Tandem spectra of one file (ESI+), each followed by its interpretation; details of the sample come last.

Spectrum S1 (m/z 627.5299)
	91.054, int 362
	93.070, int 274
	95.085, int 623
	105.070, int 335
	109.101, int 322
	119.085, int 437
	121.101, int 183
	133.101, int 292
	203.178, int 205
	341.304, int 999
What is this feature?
Tentative composition C41H71O4+. Retention time: 3101 s.
Fragment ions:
  91.054 C7H7+
  93.070 C7H9+
  95.085 C7H11+
  105.070 C8H9+
  109.101 C8H13+
  119.085 C9H11+
  121.101 C9H13+
  133.101 C10H13+
  203.178 C15H23+
  341.304 C21H41O3+

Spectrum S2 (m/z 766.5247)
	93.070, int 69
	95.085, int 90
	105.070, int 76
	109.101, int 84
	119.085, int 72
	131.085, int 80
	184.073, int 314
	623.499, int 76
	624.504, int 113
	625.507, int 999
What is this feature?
Tentative composition C43H75NO8P+. What was isolated is the M+2 isotope of that ion. Estimated probability 0.61. Retention time: 3110 s.

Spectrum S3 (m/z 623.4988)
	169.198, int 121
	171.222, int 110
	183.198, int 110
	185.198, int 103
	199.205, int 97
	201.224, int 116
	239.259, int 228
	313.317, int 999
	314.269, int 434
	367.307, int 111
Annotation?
The ion is C41H67O4+. This scan alone may not settle the call. Much of the strong signal is not assigned to this ion. Retention time: 3115 s.

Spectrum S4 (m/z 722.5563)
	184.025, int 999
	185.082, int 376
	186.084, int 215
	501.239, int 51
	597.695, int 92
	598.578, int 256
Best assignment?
Tentative composition C39H79NO8P+. What was isolated is the M+2 isotope of that ion. Retention time: 3123 s.

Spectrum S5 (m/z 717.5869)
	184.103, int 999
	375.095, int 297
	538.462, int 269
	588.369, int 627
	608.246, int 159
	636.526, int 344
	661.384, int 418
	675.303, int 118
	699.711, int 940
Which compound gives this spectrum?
The ion is C40H82N2O6P+. This scan alone may not settle the call. Retention time: 3126 s.

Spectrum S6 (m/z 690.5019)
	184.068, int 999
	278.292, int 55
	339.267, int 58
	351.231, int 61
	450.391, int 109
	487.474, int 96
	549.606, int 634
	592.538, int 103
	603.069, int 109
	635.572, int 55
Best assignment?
The ion is C37H73NO8P+. Retention time: 3134 s.

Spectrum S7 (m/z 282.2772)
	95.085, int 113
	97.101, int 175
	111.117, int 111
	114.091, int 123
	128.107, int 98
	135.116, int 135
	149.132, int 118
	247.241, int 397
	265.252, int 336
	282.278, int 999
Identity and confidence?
A weak lead: FA 18:1 amide, C18H35NO, [M+H]+. Estimated probability 0.53. Retention time: 3135 s.
Fragment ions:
  95.085 C7H11+
  97.101 C7H13+
  111.117 C8H15+
  114.091 C6H12NO+
  128.107 C7H14NO+
  135.116 C10H15+
  149.132 C11H17+
  247.241 C18H31+ (H2O + NH3 lost)
  265.252 C18H33O+ (NH3 lost)
  282.278 precursor

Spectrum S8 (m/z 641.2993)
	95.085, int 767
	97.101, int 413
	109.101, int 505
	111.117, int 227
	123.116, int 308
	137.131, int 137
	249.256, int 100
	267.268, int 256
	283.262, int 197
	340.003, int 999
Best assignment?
Small ions: 123.116 C9H15+, 111.117 C8H15+, 109.101 C8H13+, 97.101 C7H13+, 95.085 C7H11+. No formula scored well. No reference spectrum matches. Retention time: 3139 s.

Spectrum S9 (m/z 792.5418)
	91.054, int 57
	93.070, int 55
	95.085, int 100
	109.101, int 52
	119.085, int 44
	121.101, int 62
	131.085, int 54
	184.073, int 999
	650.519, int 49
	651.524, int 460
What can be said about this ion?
Precursor loses C2H8NO4P to 651.524. Small ions: 131.085 C10H11+, 121.101 C9H13+, 109.101 C8H13+, 95.085 C7H11+, 93.070 C7H9+, 91.054 C7H7+. No formula scored well. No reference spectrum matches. Retention time: 3139 s.

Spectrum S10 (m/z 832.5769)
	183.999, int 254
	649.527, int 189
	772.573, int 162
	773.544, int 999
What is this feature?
A weak lead: PC 40:7, C48H82NO8P, [M+H]+. This scan alone may not settle the call. Estimated probability 0.69. Retention time: 3142 s.
Fragment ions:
  183.999 C3H7NO6P+
  773.544 C46H78O7P+ (C2H5NO lost)

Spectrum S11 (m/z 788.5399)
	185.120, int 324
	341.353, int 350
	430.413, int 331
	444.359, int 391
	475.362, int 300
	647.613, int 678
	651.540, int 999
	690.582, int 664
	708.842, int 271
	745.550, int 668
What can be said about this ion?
Tentative composition C42H79NO10P+. This scan alone may not settle the call. Retention time: 3156 s.

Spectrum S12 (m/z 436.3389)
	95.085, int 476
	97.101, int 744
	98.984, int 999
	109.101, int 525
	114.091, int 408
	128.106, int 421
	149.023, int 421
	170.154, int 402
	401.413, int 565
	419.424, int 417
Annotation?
Small ions: 170.154 C10H20NO+, 114.091 C6H12NO+, 109.101 C8H13+, 97.101 C7H13+, 95.085 C7H11+. No formula scored well. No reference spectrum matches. Retention time: 3159 s.

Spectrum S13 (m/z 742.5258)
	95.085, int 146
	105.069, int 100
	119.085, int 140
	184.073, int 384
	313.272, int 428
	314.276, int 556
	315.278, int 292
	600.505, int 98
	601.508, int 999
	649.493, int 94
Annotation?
Tentative composition C41H75NO8P+. What was isolated is the M+2 isotope of that ion. Estimated probability 0.79. Retention time: 3163 s.

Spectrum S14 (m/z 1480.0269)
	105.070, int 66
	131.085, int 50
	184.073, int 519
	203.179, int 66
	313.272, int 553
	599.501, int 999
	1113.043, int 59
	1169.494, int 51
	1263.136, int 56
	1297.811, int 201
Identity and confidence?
The ion is C82H149N2O16P2+. This ion alone may not settle the call. Much of the strong signal is not assigned to this ion. Retention time: 3168 s.

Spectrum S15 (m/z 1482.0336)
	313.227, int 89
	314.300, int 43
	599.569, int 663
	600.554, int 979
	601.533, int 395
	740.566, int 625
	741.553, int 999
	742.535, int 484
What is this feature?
Tentative composition C83H151O17P2+. This scan alone may not settle the call. Much of the strong signal is not assigned to this ion. Retention time: 3169 s.

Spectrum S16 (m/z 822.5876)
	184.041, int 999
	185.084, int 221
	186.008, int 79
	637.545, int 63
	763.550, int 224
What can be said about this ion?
Tentative composition C47H83NO8P+. What was isolated is the M+2 isotope of that ion. Retention time: 3175 s.

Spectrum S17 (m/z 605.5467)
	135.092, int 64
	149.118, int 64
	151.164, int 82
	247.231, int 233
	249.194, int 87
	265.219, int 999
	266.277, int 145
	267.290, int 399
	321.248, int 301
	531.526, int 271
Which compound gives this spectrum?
The ion is C39H73O4+. This scan alone may not settle the call. Retention time: 3177 s.

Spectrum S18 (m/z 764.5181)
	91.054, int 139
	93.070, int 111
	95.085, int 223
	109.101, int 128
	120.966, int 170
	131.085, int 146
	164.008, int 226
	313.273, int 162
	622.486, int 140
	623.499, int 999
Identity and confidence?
The ion is C43H75NO8P+. Retention time: 3179 s.

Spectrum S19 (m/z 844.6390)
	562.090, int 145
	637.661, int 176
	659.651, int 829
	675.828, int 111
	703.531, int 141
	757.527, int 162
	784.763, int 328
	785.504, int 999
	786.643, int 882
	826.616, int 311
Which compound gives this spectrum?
Tentative composition C47H91NO9P+. This scan alone may not settle the call. Retention time: 3182 s.

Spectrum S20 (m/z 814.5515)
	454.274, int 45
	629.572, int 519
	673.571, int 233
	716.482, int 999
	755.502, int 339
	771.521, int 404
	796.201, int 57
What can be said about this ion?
A weak lead: PS 36:0, C42H82NO10P, [M+Na]+. This scan alone may not settle the call. Estimated probability 0.51. Retention time: 3184 s.
Fragment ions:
  673.571 C41H78NaO5+

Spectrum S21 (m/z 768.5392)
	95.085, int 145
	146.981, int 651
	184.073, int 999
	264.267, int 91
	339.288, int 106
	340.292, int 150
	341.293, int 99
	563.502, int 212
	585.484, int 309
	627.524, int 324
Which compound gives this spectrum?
Precursor loses C2H8NO4P to 627.524. Small ions: 95.085 C7H11+. No formula scored well. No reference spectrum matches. Retention time: 3187 s.

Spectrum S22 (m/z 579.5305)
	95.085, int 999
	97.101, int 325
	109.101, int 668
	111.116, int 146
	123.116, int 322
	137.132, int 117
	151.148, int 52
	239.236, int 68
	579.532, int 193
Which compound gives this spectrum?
Tentative composition C37H71O4+. Retention time: 3188 s.
Fragment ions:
  95.085 C7H11+
  97.101 C7H13+
  109.101 C8H13+
  111.116 C8H15+
  123.116 C9H15+
  137.132 C10H17+
  151.148 C11H19+
  239.236 C16H31O+
  579.532 precursor

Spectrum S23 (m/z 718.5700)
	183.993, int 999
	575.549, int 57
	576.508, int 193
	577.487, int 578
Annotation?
Tentative composition C40H81NO7P+. This scan alone may not settle the call. Retention time: 3192 s.

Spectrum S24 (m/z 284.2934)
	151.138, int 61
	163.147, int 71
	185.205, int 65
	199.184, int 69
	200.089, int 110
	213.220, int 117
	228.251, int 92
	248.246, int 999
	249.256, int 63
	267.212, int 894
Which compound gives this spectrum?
Tentative composition C18H38NO+. Retention time: 3193 s.

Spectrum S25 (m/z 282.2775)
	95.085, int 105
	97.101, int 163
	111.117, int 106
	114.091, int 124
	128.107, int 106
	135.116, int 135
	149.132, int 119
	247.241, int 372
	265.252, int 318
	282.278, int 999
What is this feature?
A weak lead: FA 18:1 amide, C18H35NO, [M+H]+. Estimated probability 0.53. Retention time: 3201 s.
Fragment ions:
  95.085 C7H11+
  97.101 C7H13+
  111.117 C8H15+
  114.091 C6H12NO+
  128.107 C7H14NO+
  135.116 C10H15+
  149.132 C11H17+
  247.241 C18H31+ (H2O + NH3 lost)
  265.252 C18H33O+ (NH3 lost)
  282.278 precursor

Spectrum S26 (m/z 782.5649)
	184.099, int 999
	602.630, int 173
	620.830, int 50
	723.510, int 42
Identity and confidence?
Tentative composition C44H81NO8P+. Much of the strong signal is not assigned to this ion. Retention time: 3206 s.

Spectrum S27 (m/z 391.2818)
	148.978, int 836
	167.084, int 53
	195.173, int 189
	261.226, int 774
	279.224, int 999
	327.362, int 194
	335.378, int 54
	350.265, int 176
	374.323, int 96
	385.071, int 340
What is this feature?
Likely formula C24H38O4 ([M+H]+, ion C24H39O4+). Much of the strong signal is not assigned to this ion. Retention time: 3212 s.

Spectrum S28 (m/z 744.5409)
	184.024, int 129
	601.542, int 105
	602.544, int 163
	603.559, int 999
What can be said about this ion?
Tentative composition C41H77NO8P+. What was isolated is the M+2 isotope of that ion. Estimated probability 0.60. Retention time: 3224 s.

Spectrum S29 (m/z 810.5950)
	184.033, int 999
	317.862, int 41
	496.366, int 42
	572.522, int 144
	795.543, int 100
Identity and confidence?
Tentative composition C46H85NO8P+. Retention time: 3238 s.

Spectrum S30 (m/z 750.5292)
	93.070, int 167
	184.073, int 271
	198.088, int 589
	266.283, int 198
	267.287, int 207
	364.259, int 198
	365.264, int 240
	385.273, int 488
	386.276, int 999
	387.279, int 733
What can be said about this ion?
Small ions: 93.070 C7H9+. No formula scored well. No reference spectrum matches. Retention time: 3238 s.

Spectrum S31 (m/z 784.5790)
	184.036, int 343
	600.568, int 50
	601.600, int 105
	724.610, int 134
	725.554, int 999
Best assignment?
Tentative composition C44H83NO8P+. This scan alone may not settle the call. Retention time: 3254 s.

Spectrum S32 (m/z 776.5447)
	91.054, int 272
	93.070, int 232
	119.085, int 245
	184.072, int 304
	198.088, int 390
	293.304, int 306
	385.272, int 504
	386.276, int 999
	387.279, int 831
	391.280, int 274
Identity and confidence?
Tentative composition C45H77NO7P+. What was isolated is the M+2 isotope of that ion. Estimated probability 0.75. Retention time: 3260 s.

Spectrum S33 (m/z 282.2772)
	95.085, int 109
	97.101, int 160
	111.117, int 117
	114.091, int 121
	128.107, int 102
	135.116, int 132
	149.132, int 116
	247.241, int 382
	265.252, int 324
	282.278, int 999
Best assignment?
A weak lead: FA 18:1 amide, C18H35NO, [M+H]+. Estimated probability 0.50. Retention time: 3263 s.
Fragment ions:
  95.085 C7H11+
  97.101 C7H13+
  111.117 C8H15+
  114.091 C6H12NO+
  128.107 C7H14NO+
  135.116 C10H15+
  149.132 C11H17+
  247.241 C18H31+ (H2O + NH3 lost)
  265.252 C18H33O+ (NH3 lost)
  282.278 precursor

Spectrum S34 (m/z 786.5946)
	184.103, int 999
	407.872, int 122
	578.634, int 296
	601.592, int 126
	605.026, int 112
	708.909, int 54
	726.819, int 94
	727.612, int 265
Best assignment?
Tentative composition C44H85NO8P+. Retention time: 3277 s.

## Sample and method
Sample origin: Mus musculus
Instrument: LTQ Orbitrap Velos
Study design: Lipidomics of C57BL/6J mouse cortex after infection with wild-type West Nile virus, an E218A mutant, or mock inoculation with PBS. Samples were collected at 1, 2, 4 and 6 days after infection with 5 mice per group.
Strain: C57BL/6J
Method: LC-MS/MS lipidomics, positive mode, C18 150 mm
Treatment: wild-type West Nile virus
Material: brain cortex
Extract: MPLEx chloroform/methanol, lipid phase
Time: 4 days
Data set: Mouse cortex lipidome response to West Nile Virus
